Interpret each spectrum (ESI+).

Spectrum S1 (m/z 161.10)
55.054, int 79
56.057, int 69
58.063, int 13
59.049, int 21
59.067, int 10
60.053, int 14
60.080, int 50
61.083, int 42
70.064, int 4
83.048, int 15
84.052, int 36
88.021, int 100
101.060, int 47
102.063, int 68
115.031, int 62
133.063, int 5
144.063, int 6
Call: Likely inorganic or metal-containing ion. A better scan would help confirm this. tR 69 s.

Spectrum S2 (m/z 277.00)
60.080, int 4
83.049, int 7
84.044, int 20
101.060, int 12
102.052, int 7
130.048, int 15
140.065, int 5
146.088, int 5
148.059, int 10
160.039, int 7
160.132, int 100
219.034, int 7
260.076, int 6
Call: Likely inorganic or metal-containing ion. A better scan would help confirm this. tR 69 s.

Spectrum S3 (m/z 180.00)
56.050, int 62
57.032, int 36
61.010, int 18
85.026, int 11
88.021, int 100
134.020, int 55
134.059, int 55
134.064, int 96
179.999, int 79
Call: Likely inorganic or metal-containing ion. A better scan would help confirm this. tR 69 s.

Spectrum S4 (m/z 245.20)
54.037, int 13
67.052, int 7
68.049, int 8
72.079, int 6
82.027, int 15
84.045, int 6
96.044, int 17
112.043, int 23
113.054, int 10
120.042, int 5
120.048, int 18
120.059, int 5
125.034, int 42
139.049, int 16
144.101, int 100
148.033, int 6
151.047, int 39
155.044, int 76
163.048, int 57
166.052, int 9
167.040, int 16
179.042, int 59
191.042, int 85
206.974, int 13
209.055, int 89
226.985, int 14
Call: Likely inorganic or metal-containing ion. A better scan would help confirm this. tR 72 s.

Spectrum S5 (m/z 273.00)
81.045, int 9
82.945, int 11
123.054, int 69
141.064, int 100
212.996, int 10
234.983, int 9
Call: Likely inorganic or metal-containing ion. A better scan would help confirm this. tR 73 s.

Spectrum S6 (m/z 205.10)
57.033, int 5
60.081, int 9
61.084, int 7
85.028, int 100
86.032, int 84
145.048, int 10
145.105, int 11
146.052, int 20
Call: Likely inorganic or metal-containing ion. A better scan would help confirm this. tR 77 s.

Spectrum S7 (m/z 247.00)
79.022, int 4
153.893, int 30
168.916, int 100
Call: Likely inorganic or metal-containing ion. tR 80 s.

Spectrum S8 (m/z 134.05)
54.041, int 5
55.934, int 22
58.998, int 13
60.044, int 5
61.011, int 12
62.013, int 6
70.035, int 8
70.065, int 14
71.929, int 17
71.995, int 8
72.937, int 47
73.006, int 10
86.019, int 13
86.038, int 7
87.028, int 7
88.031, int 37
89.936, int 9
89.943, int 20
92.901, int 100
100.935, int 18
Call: Likely inorganic or metal-containing ion. tR 86 s.

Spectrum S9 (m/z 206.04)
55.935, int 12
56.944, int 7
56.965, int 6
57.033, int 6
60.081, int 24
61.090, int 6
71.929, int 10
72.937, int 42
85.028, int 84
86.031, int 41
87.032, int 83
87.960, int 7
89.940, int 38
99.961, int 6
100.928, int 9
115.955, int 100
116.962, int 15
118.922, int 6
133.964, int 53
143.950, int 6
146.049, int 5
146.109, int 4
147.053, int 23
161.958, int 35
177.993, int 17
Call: Likely inorganic or metal-containing ion. tR 89 s.

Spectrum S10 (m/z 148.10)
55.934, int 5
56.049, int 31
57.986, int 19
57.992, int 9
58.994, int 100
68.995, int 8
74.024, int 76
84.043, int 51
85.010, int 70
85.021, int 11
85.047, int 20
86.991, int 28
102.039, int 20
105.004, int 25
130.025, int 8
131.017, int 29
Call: Likely inorganic or metal-containing ion. A better scan would help confirm this. The spectrum may be mixed. tR 89 s.

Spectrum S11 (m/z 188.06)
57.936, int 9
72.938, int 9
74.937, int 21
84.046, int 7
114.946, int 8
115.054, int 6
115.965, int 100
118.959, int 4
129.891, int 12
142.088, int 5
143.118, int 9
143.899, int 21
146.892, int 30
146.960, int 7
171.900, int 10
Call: Likely inorganic or metal-containing ion. tR 94 s.

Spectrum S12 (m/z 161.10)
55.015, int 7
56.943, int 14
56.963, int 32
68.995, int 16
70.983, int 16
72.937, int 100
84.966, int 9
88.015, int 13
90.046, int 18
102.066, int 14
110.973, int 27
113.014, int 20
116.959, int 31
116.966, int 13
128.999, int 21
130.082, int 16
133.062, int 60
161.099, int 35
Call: Likely inorganic or metal-containing ion. A better scan would help confirm this. tR 100 s.

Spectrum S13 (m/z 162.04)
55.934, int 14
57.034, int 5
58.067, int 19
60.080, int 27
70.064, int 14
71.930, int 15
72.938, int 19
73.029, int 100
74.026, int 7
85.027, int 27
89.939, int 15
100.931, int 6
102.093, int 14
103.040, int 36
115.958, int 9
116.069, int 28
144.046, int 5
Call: Small ions: 73.029 C3H5O2+. tR 101 s.

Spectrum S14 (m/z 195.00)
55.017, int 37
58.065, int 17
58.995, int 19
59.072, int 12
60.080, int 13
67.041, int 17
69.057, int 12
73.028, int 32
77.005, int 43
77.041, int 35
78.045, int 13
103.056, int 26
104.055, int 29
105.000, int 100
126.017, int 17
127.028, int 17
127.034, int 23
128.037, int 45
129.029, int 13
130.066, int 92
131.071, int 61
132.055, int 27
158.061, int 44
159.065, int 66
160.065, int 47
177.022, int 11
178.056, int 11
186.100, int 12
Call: Likely inorganic or metal-containing ion. A better scan would help confirm this. tR 108 s.

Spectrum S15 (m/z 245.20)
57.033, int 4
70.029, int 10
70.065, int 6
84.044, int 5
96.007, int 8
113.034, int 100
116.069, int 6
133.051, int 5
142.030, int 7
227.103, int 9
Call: Likely inorganic or metal-containing ion. A better scan would help confirm this. tR 108 s.

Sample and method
Sample origin: Mus musculus
Mass spectrometer: ABI Sciex 5600 TripleTOF
Treatment: none (chow diet)
Genotype: wild type
Material: serum
This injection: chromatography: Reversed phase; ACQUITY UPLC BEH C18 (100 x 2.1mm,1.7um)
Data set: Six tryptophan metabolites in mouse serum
